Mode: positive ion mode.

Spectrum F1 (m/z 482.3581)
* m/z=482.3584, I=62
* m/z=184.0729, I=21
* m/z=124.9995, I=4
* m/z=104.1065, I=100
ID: Probably LPC O-16:0, C24H52NO6P, as [M+H]+. Retention 493 s.
Peak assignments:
- 482.3584: precursor
- 184.0729: C5H15NO4P+
- 104.1065: C5H14NO+

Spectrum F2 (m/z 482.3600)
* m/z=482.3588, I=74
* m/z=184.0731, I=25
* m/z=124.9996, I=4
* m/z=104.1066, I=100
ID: Probably LPC O-16:0, C24H52NO6P, as [M+H]+. Retention 483 s.
Peak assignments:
- 482.3588: precursor
- 184.0731: C5H15NO4P+
- 124.9996: C2H6O4P+
- 104.1066: C5H14NO+

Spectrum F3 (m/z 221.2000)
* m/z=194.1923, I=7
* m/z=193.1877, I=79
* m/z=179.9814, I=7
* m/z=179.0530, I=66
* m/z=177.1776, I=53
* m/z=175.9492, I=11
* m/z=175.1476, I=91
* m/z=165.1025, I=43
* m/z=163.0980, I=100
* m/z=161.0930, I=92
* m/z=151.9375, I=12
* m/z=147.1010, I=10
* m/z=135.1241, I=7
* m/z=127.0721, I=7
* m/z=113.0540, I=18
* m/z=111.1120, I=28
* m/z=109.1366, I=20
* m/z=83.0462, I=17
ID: No formula scored well. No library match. Retention 561 s.

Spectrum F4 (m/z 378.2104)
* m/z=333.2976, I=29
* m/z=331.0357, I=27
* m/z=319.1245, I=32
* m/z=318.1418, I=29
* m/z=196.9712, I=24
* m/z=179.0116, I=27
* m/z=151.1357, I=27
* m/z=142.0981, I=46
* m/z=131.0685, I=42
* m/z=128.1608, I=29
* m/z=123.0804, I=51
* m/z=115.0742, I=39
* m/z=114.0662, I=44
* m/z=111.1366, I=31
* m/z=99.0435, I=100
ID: Ion formula probably C17H32NO8+. A better scan would help confirm this. Retention 599 s.
Peak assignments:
- 123.0804: C8H11O+
- 115.0742: C6H11O2+
- 99.0435: C5H7O2+

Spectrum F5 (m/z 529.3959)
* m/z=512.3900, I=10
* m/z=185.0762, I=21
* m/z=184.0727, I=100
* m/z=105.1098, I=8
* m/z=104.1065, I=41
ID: Low-mass fragments fit 104.1065 C5H14NO+. Formula candidates: C25H58N2O7P+ 0.26. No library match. Retention 460 s.

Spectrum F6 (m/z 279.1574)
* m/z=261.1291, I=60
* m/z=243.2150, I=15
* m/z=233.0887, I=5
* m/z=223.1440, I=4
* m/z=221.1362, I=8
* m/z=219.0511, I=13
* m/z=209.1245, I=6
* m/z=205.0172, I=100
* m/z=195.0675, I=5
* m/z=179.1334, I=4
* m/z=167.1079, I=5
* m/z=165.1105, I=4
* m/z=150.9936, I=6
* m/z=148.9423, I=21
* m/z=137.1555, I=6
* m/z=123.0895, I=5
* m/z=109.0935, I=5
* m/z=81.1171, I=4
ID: The ion is C16H23O4+. A better scan would help confirm this. Some main peaks are unassigned, so the spectrum may be mixed. Retention 594 s.

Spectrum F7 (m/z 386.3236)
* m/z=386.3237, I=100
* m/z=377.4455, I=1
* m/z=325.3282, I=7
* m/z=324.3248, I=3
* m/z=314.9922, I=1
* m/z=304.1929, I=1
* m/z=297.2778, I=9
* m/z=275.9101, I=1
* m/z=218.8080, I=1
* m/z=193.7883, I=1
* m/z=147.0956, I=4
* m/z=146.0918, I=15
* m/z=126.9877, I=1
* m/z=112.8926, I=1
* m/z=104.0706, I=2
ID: The ion is C22H44NO4+. A better scan would help confirm this. Retention 586 s.

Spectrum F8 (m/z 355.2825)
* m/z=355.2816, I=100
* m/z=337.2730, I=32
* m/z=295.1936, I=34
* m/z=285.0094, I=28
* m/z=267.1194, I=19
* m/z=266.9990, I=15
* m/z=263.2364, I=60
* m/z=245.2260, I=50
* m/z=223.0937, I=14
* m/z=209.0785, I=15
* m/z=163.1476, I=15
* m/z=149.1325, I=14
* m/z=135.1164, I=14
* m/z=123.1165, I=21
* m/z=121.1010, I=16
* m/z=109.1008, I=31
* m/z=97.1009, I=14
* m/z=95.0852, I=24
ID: C21H39O4+; most likely C21H38O4 as [M+H]+. No structure assigned. Retention 512 s.
Peak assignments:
- 355.2816: precursor
- 337.2730: C21H37O3+ loss of H2O
- 263.2364: C18H31O+ loss of C3H8O3
- 245.2260: C18H29+
- 163.1476: C12H19+
- 149.1325: C11H17+
- 135.1164: C10H15+
- 123.1165: C9H15+
- 121.1010: C9H13+
- 109.1008: C8H13+
- 97.1009: C7H13+
- 95.0852: C7H11+

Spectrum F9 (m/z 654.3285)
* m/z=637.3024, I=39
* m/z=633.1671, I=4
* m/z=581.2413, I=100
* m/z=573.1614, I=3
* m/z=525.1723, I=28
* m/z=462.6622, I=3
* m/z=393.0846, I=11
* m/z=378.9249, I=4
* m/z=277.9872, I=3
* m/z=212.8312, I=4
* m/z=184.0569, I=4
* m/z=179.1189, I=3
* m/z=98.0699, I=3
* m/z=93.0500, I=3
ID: Ion formula probably C33H54NO8P2+. Retention 472 s.
Peak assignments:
- 637.3024: C33H51O8P2+ loss of NH3
- 581.2413: C29H43O8P2+ loss of C4H11N
- 393.0846: C15H23O8P2+
Possible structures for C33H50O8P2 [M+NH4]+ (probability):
- CC(C)(C)c1ccc(OP2(=O)OCC3(CO2)COP(=O)(Oc2ccc(C(C)(C)C)cc2C(C)(C)C)OC3)c(C(C)(C)C)c1 0.33
- not listed 0.67

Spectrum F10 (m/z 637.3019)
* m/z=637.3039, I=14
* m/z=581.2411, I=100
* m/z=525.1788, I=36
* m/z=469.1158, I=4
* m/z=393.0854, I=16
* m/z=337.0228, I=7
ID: Ion formula probably C33H51O8P2+. Another ion of the same compound would help confirm this. Retention 478 s.
Peak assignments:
- 637.3039: precursor
- 581.2411: C29H43O8P2+ loss of C4H8
- 525.1788: C25H35O8P2+
- 393.0854: C15H23O8P2+
- 337.0228: C11H15O8P2+

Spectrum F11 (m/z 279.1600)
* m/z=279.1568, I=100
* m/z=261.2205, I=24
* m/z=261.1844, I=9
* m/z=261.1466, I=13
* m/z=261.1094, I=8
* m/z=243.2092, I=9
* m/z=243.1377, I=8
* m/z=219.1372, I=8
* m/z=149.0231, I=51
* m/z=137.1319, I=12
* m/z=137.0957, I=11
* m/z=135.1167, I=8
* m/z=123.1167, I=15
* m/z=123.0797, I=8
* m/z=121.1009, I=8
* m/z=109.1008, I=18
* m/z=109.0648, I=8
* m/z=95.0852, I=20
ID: Low-mass fragments fit 137.1319 C10H17+, 137.0957 C9H13O+, 135.1167 C10H15+, 123.1167 C9H15+, 123.0797 C8H11O+, 121.1009 C9H13+, 109.1008 C8H13+, 109.0648 C7H9O+, 95.0852 C7H11+. No formula scored well. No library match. Retention 601 s.

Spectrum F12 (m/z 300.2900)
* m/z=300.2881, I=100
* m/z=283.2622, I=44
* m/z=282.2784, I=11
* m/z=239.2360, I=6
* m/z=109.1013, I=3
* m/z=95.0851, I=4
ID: C18H38NO2+; most likely C18H37NO2 as [M+H]+. No structure assigned. Retention 533 s.
Peak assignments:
- 300.2881: precursor
- 283.2622: C18H35O2+ loss of NH3
- 282.2784: C18H36NO+ loss of H2O
- 239.2360: C16H31O+ loss of C2H7NO
- 109.1013: C8H13+
- 95.0851: C7H11+
Possible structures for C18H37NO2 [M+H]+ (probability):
- Palmitoylethanolamide, CCCCCCCCCCCCCCCC(=O)NCCO 0.19
- not listed 0.81

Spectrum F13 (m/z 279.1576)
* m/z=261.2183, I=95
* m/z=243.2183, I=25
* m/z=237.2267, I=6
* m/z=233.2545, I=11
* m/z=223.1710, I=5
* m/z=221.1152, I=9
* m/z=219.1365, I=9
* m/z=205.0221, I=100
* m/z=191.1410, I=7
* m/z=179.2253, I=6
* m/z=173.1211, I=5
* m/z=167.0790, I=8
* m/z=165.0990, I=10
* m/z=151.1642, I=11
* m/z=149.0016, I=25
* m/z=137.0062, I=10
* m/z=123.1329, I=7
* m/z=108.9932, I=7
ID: Ion formula probably C16H23O4+. Some main peaks are unassigned, so the spectrum may be mixed. Retention 562 s.

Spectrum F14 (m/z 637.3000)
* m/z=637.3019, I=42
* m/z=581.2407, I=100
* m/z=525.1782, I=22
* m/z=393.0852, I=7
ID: Ion formula probably C33H51O8P2+. A better scan would help confirm this. Retention 506 s.
Peak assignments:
- 637.3019: precursor
- 581.2407: C29H43O8P2+ loss of C4H8
- 525.1782: C25H35O8P2+
- 393.0852: C15H23O8P2+
Possible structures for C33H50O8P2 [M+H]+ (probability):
- CC(C)(C)c1ccc(OP2(=O)OCC3(CO2)COP(=O)(Oc2ccc(C(C)(C)C)cc2C(C)(C)C)OC3)c(C(C)(C)C)c1 0.34
- not listed 0.66

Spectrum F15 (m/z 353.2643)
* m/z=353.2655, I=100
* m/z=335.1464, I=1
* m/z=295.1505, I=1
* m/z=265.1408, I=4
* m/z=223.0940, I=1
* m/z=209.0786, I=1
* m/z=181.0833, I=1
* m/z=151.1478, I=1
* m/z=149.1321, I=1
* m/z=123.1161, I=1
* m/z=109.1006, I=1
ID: Low-mass fragments fit 151.1478 C11H19+, 149.1321 C11H17+, 123.1161 C9H15+, 109.1006 C8H13+. No formula scored well. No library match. Retention 570 s.

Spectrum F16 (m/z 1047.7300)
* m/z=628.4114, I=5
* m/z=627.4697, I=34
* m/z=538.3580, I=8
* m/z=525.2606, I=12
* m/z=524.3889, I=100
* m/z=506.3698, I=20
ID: The ion is C52H109N2O14P2+. A better scan would help confirm this. Some main peaks are unassigned, so the spectrum may be mixed. Retention 536 s.

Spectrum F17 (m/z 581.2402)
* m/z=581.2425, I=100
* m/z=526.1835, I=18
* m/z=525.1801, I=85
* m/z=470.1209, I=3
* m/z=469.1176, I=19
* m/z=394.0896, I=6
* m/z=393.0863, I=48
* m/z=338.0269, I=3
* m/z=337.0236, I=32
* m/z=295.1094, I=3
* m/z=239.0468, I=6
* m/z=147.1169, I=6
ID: Mass differences fit C4H8 to 525.1801. Low-mass fragments fit 147.1169 C11H15+. No formula scored well. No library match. Retention 464 s.

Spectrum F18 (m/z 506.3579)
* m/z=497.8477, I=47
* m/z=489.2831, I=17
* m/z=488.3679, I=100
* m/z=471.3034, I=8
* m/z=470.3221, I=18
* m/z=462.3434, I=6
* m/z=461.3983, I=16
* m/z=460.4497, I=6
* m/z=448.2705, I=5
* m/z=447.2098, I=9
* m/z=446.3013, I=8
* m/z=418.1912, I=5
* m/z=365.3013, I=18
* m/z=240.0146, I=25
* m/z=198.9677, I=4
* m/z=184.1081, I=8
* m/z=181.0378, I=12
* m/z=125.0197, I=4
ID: The ion is C26H53NO6P+. A better scan would help confirm this. Retention 497 s.

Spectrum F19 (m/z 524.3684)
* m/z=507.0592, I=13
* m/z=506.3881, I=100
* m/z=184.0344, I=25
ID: The ion is C26H55NO7P+. A better scan would help confirm this. Some main peaks are unassigned, so the spectrum may be mixed. Retention 569 s.

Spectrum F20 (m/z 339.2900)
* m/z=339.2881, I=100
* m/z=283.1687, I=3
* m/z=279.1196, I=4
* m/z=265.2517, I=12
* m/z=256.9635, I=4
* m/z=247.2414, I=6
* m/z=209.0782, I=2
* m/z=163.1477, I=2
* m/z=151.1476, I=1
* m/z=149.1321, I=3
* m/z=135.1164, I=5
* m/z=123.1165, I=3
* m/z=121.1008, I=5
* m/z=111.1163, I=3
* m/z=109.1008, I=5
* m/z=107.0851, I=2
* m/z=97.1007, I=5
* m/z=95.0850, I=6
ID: Low-mass fragments fit 163.1477 C12H19+, 151.1476 C11H19+, 149.1321 C11H17+, 135.1164 C10H15+, 123.1165 C9H15+, 121.1008 C9H13+, 111.1163 C8H15+, 109.1008 C8H13+, 107.0851 C8H11+, 97.1007 C7H13+, 95.0850 C7H11+. No formula scored well. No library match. Retention 590 s.

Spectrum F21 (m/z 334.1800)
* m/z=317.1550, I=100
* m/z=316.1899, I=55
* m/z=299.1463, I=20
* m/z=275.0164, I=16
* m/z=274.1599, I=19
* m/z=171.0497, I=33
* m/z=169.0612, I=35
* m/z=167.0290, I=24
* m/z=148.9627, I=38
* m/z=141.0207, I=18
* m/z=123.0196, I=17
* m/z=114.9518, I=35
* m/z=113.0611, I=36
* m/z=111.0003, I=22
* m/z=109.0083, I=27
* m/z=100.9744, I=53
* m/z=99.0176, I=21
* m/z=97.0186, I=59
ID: Mass differences fit NH3 to 317.1550, C2H4O2 to 274.1599. No formula scored well. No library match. Retention 599 s.

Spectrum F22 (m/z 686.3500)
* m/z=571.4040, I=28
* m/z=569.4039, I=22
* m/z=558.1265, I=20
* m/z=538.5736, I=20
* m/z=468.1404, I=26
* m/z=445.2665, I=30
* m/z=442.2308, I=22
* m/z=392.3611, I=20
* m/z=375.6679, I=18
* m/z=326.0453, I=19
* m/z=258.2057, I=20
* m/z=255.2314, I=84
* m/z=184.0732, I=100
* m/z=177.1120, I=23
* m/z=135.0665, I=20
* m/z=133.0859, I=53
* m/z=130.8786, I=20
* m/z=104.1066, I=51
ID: Low-mass fragments fit 135.0665 C6H7N4+, 133.0859 C6H13O3+, 104.1066 C5H14NO+. No formula scored well. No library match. Retention 489 s.

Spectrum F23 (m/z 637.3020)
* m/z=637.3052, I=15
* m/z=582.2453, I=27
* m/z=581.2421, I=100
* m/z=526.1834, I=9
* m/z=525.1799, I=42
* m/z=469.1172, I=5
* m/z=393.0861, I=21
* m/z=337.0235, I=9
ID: Ion formula probably C33H51O8P2+. Retention 460 s.
Peak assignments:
- 637.3052: precursor
- 581.2421: C29H43O8P2+ loss of C4H8
- 525.1799: C25H35O8P2+
- 469.1172: C21H27O8P2+
- 393.0861: C15H23O8P2+
- 337.0235: C11H15O8P2+
Possible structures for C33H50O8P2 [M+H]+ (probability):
- CC(C)(C)c1ccc(OP2(=O)OCC3(CO2)COP(=O)(Oc2ccc(C(C)(C)C)cc2C(C)(C)C)OC3)c(C(C)(C)C)c1 0.47
- not listed 0.53

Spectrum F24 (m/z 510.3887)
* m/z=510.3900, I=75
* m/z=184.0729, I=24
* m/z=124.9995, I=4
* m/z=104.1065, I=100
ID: Probably LPC O-18:0, C26H56NO6P, as [M+H]+. Retention 588 s.
Peak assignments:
- 510.3900: precursor
- 184.0729: C5H15NO4P+
- 124.9995: C2H6O4P+
- 104.1065: C5H14NO+

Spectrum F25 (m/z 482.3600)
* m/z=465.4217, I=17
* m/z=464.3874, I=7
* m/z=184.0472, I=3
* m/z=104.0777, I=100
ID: The ion is C24H53NO6P+. A better scan would help confirm this. Some main peaks are unassigned, so the spectrum may be mixed. Retention 483 s.

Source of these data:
Mass spectrometer: LTQ Velos ETD
Run type: pooled QC
Method: LC-MS/MS lipidomics, positive mode
Study: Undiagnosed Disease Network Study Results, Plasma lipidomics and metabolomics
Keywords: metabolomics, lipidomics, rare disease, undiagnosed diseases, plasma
